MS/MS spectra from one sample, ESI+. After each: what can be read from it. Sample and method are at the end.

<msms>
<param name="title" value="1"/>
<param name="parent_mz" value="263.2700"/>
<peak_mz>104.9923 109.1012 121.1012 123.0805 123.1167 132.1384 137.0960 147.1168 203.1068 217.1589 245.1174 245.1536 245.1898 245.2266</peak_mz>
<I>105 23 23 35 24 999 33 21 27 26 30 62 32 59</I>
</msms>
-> Tentative composition C14H35N2O2+. Estimated probability 0.74. Retention time: 676 s.
Fragment ions: 132.1384 = C7H18NO+

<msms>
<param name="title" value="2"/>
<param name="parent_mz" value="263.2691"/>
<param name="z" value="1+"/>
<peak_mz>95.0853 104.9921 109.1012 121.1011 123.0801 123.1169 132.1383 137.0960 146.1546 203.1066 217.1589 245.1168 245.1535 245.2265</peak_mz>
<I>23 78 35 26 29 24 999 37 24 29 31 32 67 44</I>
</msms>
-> Tentative composition C14H35N2O2+. Estimated probability 0.74. Retention time: 700 s.
Fragment ions: 132.1383 = C7H18NO+

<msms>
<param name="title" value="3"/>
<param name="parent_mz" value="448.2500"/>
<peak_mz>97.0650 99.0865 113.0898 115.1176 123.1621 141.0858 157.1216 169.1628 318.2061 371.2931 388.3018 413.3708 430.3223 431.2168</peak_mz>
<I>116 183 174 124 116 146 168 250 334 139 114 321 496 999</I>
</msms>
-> Small ions: 97.0650 C6H9O+. Retention time: 703 s.

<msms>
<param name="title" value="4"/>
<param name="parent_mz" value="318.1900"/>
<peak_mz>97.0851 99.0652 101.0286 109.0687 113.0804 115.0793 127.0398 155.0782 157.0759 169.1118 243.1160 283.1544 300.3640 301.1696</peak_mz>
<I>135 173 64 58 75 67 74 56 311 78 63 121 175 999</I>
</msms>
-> Tentative composition C15H28NO6+. A better scan would help confirm this. Much of the strong signal is not assigned to this ion. Retention time: 710 s.

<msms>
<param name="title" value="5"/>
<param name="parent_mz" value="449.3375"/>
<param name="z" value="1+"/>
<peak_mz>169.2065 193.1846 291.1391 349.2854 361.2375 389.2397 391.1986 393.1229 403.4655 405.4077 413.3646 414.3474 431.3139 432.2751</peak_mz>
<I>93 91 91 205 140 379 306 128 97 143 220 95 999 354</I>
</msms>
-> Tentative composition C26H45N2O4+. A better scan would help confirm this. Retention time: 711 s.

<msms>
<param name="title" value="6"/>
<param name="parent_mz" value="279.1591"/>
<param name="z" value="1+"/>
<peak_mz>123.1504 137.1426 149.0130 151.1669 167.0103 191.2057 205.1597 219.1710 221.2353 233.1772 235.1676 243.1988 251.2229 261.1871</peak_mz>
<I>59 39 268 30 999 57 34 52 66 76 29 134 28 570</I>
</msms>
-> Ion formula C16H23O4+; adduct and structure open. A better scan would help confirm this. Much of the strong signal is not assigned to this ion. Retention time: 712 s.

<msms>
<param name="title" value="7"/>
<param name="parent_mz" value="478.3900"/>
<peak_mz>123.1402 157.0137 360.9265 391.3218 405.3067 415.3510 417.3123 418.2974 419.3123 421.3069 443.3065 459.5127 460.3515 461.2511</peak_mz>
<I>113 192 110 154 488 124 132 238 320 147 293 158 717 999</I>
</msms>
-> Tentative composition C29H52NO4+. A better scan would help confirm this. Retention time: 713 s.

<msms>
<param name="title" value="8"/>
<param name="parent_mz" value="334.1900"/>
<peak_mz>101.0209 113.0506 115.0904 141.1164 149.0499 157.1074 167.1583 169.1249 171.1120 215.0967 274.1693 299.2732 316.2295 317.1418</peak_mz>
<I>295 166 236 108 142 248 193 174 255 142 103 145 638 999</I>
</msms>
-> Neutral losses: C2H4O2 to 274.1693. Retention time: 715 s.

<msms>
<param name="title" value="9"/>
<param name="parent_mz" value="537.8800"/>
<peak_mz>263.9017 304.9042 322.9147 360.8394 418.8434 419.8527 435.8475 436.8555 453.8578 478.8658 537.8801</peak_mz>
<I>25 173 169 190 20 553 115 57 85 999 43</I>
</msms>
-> Reads as inorganic or metal-containing ion. Estimated probability 0.80. Retention time: 715 s.

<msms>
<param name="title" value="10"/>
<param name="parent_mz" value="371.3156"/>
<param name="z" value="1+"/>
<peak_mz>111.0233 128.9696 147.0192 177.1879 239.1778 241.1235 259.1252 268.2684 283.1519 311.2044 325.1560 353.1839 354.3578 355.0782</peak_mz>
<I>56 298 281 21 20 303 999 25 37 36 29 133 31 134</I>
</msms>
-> Ion formula C22H43O4+; adduct and structure open. A better scan would help confirm this. Much of the strong signal is not assigned to this ion. Retention time: 723 s.

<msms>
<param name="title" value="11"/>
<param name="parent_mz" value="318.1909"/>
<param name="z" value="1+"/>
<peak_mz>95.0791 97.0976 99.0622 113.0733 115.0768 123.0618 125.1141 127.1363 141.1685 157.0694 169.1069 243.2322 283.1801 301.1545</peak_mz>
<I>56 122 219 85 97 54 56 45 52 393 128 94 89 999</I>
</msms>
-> Ion formula C15H28NO6+; adduct and structure open. A better scan would help confirm this. Retention time: 731 s.

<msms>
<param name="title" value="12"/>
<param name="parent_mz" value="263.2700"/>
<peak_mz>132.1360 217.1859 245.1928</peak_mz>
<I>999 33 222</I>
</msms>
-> Tentative composition C14H35N2O2+. A better scan would help confirm this. Much of the strong signal is not assigned to this ion. Retention time: 732 s.

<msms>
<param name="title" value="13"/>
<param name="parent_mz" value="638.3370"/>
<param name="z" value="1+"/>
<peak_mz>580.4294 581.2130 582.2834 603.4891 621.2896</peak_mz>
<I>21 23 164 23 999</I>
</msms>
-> Tentative composition C33H54NO7P2+. Another ion of the same compound would help confirm this. Much of the strong signal is not assigned to this ion. Retention time: 734 s.

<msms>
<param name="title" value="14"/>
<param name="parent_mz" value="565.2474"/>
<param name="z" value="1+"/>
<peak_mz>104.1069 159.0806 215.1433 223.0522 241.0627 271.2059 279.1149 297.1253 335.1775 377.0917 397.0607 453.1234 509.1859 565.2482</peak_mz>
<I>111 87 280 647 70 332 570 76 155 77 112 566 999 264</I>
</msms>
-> Tentative composition C29H43O7P2+. Estimated probability 0.58. Retention time: 734 s.
Fragment ions: 159.0806 = C11H11O+; 215.1433 = C15H19O+; 223.0522 = C11H12O3P+; 241.0627 = C11H14O4P+; 271.2059 = C19H27O+; 279.1149 = C15H20O3P+; 297.1253 = C15H22O4P+; 335.1775 = C19H28O3P+; 377.0917 = C15H23O7P2+; 397.0607 = C17H19O7P2+; 453.1234 = C21H27O7P2+; 509.1859 = C25H35O7P2+; 565.2482 = precursor

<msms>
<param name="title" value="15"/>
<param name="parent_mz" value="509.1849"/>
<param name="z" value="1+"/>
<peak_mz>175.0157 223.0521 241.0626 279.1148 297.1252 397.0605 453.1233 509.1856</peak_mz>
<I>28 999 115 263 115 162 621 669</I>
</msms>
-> Reads as metal adduct ion. Estimated probability 0.66. Retention time: 736 s.

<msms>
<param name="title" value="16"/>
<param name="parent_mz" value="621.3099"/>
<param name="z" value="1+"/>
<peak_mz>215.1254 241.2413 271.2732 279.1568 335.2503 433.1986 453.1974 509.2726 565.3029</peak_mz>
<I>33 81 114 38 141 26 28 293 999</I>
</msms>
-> Ion formula C33H51O7P2+; adduct and structure open. A better scan would help confirm this. Much of the strong signal is not assigned to this ion. Retention time: 743 s.

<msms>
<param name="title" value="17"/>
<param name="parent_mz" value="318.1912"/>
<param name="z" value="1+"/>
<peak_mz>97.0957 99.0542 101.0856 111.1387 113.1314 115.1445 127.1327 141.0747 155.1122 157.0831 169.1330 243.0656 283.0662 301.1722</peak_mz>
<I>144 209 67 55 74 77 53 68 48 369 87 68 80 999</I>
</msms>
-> Ion formula C15H28NO6+; adduct and structure open. A better scan would help confirm this. Much of the strong signal is not assigned to this ion. Retention time: 752 s.

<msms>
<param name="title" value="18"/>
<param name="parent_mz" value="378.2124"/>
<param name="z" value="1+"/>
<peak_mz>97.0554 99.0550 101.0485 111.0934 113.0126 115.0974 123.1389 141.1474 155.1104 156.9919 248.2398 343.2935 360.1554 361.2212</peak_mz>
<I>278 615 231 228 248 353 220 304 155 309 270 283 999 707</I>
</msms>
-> Tentative composition C17H32NO8+. A better scan would help confirm this. Much of the strong signal is not assigned to this ion. Retention time: 756 s.

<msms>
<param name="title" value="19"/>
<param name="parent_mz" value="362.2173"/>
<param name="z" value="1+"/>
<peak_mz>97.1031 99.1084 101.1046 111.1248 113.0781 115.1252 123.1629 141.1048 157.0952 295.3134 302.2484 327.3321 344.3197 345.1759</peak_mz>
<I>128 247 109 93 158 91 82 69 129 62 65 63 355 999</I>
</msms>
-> Ion formula C17H32NO7+; adduct and structure open. A better scan would help confirm this. Retention time: 757 s.

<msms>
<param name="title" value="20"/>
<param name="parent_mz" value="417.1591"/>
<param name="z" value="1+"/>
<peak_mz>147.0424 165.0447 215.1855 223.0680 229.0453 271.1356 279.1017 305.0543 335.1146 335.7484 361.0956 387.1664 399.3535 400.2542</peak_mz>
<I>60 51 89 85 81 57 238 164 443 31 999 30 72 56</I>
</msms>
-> [M+H]+ of C19H30O6P2; best candidate, uncertain: CC(C)(C)c1ccc(OP2OCC3(COP(O)OC3)CO2)c(C(C)(C)C)c1. A better scan would help confirm this. Estimated probability 0.53. Retention time: 768 s.
Ranked candidates for C19H30O6P2 [M+H]+: CC(C)(C)c1ccc(OP2OCC3(COP(O)OC3)CO2)c(C(C)(C)C)c1 (0.53); something else (0.47)
Fragment ions: 279.1017 = C18H15O3+; 361.0956 = C15H23O6P2+

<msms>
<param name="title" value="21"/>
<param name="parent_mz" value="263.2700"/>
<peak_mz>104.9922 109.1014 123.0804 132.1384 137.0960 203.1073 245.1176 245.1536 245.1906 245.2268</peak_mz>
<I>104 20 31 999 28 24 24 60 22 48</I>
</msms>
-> Tentative composition C14H35N2O2+. Estimated probability 0.74. Retention time: 772 s.
Fragment ions: 132.1384 = C7H18NO+

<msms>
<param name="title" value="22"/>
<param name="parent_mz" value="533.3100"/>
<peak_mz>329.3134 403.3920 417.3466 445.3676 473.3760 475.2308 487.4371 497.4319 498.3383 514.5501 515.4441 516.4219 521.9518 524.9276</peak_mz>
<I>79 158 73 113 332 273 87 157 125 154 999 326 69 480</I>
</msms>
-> Tentative composition C30H45O8+. A better scan would help confirm this. Retention time: 775 s.

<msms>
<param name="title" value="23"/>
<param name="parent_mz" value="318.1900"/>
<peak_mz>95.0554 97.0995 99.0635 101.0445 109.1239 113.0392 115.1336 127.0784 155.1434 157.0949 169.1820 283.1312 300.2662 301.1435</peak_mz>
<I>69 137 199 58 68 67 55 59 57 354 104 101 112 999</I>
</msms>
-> Ion formula C15H28NO6+; adduct and structure open. A better scan would help confirm this. Much of the strong signal is not assigned to this ion. Retention time: 780 s.

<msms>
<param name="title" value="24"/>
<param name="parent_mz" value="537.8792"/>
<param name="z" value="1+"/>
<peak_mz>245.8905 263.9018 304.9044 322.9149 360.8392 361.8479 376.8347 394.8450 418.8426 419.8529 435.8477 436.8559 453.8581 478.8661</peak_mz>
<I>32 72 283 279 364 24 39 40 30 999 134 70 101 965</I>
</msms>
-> Reads as inorganic or metal-containing ion. Estimated probability 0.80. Retention time: 781 s.

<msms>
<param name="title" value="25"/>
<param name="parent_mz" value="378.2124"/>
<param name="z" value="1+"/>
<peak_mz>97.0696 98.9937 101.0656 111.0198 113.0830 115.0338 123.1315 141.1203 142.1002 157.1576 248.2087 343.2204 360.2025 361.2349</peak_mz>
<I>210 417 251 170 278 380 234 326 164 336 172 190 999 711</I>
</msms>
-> Tentative composition C17H32NO8+. A better scan would help confirm this. Retention time: 787 s.

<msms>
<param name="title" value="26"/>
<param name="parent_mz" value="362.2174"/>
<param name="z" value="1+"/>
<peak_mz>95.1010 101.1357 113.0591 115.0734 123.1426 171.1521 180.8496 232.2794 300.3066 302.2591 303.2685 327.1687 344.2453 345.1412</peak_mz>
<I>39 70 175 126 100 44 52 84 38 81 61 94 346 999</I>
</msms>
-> Ion formula C17H32NO7+; adduct and structure open. A better scan would help confirm this. Retention time: 788 s.

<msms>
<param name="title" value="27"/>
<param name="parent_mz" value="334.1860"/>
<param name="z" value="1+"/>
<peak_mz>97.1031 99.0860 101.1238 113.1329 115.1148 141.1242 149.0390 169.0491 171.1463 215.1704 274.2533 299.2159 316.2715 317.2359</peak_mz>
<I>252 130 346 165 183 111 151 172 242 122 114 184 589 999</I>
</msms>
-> Ion formula C15H28NO7+; adduct and structure open. A better scan would help confirm this. Retention time: 789 s.

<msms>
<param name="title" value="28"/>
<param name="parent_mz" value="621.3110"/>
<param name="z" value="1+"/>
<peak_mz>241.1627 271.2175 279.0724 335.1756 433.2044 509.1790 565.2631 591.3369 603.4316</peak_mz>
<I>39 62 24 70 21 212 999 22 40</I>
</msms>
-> Ion formula C33H51O7P2+; adduct and structure open. A better scan would help confirm this. Retention time: 791 s.

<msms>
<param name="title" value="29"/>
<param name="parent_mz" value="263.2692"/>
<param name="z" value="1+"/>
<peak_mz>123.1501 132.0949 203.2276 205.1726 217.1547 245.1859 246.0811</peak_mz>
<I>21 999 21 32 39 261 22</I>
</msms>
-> Tentative composition C14H35N2O2+. A better scan would help confirm this. Much of the strong signal is not assigned to this ion. Retention time: 794 s.

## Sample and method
Acquired on: LTQ Velos ETD
Method: LC-MS/MS lipidomics, positive mode
Run type: pooled QC
Dataset: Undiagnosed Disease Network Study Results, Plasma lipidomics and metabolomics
